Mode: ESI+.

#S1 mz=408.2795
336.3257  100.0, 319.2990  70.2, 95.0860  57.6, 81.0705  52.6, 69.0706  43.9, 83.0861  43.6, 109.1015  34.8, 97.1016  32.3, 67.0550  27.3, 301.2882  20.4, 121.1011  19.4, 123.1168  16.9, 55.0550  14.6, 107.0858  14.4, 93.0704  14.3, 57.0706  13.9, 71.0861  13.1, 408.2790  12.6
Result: By mass alone: 123.1168 C9H15+, 121.1011 C9H13+, 109.1015 C8H13+, 107.0858 C8H11+, 97.1016 C7H13+, 95.0860 C7H11+, 93.0704 C7H9+, 83.0861 C6H11+, 81.0705 C6H9+, 71.0861 C5H11+, 69.0706 C5H9+, 67.0550 C5H7+. No confident formula. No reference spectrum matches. Retention 7.4 min.

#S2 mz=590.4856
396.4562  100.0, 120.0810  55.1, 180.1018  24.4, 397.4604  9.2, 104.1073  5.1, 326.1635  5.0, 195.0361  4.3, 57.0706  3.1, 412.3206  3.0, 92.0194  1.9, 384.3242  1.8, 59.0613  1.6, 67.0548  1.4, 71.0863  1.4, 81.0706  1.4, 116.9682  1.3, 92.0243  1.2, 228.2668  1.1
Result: By mass alone: 120.0810 C8H10N+, 104.1073 C5H14NO+. No confident formula. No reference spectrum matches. Retention 7.4 min.

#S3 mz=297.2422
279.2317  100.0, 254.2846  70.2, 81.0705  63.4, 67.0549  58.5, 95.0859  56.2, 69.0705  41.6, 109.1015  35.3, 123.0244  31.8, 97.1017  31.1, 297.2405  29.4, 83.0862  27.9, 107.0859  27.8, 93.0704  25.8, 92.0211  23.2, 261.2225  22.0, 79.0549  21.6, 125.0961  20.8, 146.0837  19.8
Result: The ion is C18H33O3+. Estimated probability 1.00. Retention 7.4 min.
Annotated peaks: 297.2405 = precursor; 261.2225 = C18H29O+ (loss of 2 H2O); 125.0961 = C8H13O+; 109.1015 = C8H13+; 107.0859 = C8H11+; 97.1017 = C7H13+; 95.0859 = C7H11+; 93.0704 = C7H9+; 83.0862 = C6H11+; 81.0705 = C6H9+; 79.0549 = C6H7+; 69.0705 = C5H9+; 67.0549 = C5H7+

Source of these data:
Source: Homo sapiens
Instrument: Q-Exactive MS
Study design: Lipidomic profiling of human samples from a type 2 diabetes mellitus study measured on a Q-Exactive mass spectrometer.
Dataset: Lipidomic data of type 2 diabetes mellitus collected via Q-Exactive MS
